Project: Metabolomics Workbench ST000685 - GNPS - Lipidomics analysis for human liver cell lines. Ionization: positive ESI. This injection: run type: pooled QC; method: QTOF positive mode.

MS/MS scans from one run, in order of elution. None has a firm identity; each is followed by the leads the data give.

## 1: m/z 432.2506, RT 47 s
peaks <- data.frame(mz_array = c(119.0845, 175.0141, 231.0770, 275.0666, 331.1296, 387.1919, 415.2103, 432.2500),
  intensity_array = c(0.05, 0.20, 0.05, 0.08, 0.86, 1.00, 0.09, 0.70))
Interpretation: Losses from the precursor: C2H7N to 387.1919. Tentative formulas, best first: C21H39NO6P+, score 0.36. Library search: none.

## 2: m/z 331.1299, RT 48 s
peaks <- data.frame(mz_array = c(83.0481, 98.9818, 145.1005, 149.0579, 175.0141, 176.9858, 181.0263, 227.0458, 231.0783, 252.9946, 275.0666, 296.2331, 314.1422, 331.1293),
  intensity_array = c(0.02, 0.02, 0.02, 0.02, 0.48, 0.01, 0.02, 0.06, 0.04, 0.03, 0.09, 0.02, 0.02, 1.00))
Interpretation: Losses from the precursor: C4H8 to 275.0666. Peaks explained: 275.0666 C11H16O6P+, 175.0141 C6H8O4P+. Best ion formula, uncertain: C15H24O6P+. Confidence 0.50.
Structure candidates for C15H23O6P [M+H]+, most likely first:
  CCCCOP(=O)(OCC1(CO)COC1)Oc1ccccc1 (in silico) 15%
  none of these 85%

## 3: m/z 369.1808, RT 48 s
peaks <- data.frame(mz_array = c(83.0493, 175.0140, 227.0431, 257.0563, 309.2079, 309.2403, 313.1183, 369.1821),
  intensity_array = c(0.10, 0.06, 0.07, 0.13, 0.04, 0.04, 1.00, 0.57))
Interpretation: Losses from the precursor: C4H8 to 313.1183. Main product ions: 313.1183 C17H17N2O4+, 257.0563 C13H9N2O4+, 227.0431 C12H7N2O3+, 83.0493 C5H7O+. Best ion formula, uncertain: C21H25N2O4+. Confidence 0.73.

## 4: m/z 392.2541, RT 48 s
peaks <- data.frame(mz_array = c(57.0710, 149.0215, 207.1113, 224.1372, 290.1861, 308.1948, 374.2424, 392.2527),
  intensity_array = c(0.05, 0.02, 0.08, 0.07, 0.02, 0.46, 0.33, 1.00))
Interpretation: Losses from the precursor: H2O to 374.2424. Fragment formulas: 374.2424 C21H32N3O3+, 308.1948 C16H26N3O3+. C21H34N3O4+; most likely C21H33N3O4 as [M+H]+. No structure assigned. Confidence 0.74.
Structure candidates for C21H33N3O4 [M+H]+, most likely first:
  CC(C)(C)C(=O)Nc1cc(NC(=O)C(C)(C)C)c(O)c(NC(=O)C(C)(C)C)c1 (in silico) 19%
  none of these 81%

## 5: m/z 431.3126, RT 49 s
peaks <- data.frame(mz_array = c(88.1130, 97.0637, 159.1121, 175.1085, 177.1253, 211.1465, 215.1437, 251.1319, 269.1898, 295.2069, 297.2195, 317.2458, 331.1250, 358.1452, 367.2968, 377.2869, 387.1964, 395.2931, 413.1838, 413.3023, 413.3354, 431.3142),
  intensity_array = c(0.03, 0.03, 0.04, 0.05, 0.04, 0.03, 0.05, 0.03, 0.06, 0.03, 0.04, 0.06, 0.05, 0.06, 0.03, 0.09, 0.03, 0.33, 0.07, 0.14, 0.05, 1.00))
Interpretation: Losses from the precursor: H2O to 413.3023. Best ion formula, uncertain: C27H43O4+. A better scan would help confirm this. Confidence 0.72.

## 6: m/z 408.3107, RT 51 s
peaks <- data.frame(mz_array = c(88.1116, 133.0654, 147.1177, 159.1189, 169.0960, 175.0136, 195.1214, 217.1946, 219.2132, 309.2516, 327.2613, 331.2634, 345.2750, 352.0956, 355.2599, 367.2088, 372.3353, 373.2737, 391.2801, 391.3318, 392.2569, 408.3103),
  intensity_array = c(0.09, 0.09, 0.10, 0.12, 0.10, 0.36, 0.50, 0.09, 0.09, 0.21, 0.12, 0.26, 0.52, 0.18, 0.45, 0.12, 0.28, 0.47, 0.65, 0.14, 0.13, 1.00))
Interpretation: Losses from the precursor: H2O + NH3 to 373.2737. Low-mass fragments fit 88.1116 C5H14N+. No confident formula. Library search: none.

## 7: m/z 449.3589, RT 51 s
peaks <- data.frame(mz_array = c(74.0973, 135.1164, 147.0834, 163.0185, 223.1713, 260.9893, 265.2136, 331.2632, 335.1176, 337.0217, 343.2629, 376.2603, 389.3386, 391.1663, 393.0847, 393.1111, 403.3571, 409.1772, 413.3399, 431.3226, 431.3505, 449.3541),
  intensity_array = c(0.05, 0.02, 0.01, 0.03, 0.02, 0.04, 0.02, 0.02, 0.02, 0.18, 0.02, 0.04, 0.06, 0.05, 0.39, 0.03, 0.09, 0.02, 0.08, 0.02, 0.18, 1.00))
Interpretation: Losses from the precursor: C2H4O2 to 389.3386. Low-mass fragments fit 135.1164 C10H15+. No confident formula. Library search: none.

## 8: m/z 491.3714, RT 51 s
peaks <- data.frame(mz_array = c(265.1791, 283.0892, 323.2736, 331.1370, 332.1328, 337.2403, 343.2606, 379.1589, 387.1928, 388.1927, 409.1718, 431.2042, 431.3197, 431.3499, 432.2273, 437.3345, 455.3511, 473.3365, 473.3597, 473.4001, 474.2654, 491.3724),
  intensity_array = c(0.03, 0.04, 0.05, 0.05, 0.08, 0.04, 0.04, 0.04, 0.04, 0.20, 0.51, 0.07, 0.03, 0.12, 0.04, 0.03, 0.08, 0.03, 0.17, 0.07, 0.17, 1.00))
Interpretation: Losses from the precursor: H2O to 473.3597, 2 H2O to 455.3511, C2H4O2 to 431.3499. No confident formula. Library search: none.

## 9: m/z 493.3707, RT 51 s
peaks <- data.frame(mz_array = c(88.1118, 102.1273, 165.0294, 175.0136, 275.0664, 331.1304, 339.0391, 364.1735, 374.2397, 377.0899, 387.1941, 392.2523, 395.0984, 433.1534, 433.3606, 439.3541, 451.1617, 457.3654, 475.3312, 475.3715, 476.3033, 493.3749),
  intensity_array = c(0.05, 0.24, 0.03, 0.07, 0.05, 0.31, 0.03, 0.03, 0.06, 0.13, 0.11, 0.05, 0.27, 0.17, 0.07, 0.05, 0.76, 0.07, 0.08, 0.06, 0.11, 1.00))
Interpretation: Low-mass fragments fit 102.1273 C6H16N+, 88.1118 C5H14N+. No confident formula. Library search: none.

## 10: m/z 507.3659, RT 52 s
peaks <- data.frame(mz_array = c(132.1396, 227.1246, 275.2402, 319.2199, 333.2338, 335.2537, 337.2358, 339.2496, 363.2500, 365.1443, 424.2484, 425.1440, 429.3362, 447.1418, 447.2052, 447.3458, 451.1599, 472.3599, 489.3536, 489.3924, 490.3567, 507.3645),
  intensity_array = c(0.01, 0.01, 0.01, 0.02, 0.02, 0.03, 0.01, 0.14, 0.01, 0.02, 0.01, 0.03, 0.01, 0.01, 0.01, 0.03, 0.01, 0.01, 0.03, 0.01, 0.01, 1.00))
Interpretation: Losses from the precursor: H2O to 489.3536, C2H4O2 to 447.3458. Tentative formulas, best first: C28H52NaO6+, score 0.09. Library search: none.

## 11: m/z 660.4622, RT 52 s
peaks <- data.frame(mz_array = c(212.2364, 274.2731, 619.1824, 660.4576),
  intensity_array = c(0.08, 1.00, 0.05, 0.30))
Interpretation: Tentative formulas, best first: C35H67NO8P+, score 0.14; C42H62NO5+, score 0.11. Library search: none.

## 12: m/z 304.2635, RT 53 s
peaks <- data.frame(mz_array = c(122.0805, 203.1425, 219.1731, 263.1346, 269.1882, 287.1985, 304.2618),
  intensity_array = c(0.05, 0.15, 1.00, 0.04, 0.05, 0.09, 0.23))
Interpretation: Best ion formula, uncertain: C20H34NO+. The call may need more than this one scan. Confidence 0.79.

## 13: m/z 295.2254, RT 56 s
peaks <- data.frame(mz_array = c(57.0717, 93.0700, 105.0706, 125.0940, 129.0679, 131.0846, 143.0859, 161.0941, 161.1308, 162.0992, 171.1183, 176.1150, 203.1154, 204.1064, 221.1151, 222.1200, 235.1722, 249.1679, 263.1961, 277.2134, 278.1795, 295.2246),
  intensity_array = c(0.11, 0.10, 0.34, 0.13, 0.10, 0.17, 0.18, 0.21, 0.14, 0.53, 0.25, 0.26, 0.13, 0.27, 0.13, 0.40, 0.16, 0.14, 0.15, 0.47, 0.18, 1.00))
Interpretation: Losses from the precursor: H2O to 277.2134. Best ion formula, uncertain: C18H31O3+. A better scan would help confirm this.

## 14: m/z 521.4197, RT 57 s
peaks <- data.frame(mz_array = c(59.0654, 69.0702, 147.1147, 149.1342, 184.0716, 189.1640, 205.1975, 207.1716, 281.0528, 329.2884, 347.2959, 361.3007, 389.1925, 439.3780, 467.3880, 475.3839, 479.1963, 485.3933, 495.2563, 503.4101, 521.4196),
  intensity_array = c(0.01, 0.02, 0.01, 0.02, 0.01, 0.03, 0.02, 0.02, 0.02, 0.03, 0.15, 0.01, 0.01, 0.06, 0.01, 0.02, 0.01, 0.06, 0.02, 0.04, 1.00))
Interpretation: Losses from the precursor: H2O to 503.4101. Main product ions: 503.4101 C32H55O4+, 439.3780 C27H51O4+, 347.2959 C23H39O2+. Best ion formula, uncertain: C32H57O5+. Confidence 0.85.

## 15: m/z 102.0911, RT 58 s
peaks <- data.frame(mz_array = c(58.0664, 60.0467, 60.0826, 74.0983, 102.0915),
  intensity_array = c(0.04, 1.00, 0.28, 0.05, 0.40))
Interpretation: Best ion formula, uncertain: C5H12NO+. Much of the strong signal is not assigned to this ion.

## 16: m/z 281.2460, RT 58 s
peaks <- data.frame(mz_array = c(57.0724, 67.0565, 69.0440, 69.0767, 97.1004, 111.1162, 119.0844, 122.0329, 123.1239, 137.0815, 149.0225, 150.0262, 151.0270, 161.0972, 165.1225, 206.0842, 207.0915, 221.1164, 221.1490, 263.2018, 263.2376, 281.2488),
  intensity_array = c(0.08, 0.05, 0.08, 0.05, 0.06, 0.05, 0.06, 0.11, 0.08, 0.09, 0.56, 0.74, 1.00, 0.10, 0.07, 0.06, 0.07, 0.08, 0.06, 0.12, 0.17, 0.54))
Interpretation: Low-mass fragments fit 97.1004 C7H13+, 69.0440 C3H5N2+. No confident formula. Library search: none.

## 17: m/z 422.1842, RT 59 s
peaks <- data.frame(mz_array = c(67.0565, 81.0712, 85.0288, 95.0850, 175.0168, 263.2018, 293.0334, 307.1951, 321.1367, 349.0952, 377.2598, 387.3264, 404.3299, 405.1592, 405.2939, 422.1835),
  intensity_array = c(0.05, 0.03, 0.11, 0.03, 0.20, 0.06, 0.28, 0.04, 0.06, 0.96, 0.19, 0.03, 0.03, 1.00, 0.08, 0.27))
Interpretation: Tentative formulas, best first: C18H32NO8S+, score 0.67; C27H24N3O2+, score 0.25. The first would be C18H28O8S as [M+NH4]+. Under C18H32NO8S+: fragments: 405.1592 C18H29O8S+, 349.0952 C14H21O8S+, 293.0334 C10H13O8S+. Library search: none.

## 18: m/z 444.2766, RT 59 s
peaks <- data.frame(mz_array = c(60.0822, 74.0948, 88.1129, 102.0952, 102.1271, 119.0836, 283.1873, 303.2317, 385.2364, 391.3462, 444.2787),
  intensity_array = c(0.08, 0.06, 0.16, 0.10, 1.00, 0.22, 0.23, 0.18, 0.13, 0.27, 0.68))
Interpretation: Low-mass fragments fit 102.1271 C6H16N+, 88.1129 C5H14N+. No confident formula. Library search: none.

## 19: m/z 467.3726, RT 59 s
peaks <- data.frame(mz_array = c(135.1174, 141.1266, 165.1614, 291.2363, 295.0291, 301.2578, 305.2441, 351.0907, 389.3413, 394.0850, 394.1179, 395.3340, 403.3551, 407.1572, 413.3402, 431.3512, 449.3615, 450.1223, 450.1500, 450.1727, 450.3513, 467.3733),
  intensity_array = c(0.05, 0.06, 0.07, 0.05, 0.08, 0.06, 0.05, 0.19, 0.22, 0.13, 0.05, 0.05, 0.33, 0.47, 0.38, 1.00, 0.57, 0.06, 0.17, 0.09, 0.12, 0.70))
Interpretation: Losses from the precursor: H2O to 449.3615, 2 H2O to 431.3512, 3 H2O to 413.3402, CH2O2 + H2O to 403.3551. Best ion formula, uncertain: C28H51O5+. A better scan would help confirm this. Confidence 0.79.

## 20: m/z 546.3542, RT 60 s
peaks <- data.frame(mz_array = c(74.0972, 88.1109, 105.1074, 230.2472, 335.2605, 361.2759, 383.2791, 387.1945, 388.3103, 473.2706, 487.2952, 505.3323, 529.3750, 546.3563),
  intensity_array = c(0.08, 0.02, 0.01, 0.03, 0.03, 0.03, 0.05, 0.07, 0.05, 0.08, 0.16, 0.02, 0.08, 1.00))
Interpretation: Low-mass fragments fit 88.1109 C5H14N+, 74.0972 C4H12N+. No confident formula. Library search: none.

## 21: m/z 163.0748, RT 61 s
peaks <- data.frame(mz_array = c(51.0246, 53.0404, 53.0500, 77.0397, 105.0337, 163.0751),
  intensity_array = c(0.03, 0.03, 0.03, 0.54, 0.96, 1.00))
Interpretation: Best ion formula, uncertain: C10H11O2+. May be an in-source fragment. Confidence 0.87.

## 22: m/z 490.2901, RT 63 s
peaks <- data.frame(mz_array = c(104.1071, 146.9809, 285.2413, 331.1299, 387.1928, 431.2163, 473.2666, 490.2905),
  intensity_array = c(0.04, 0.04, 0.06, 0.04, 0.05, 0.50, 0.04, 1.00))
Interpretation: Losses from the precursor: C3H9N to 431.2163. Main product ions: 431.2163 C19H37NaO7P+, 285.2413 C17H33O3+. Tentatively the lipid LPC 14:0 (C22H46NO7P, [M+Na]+). Confidence 0.52.
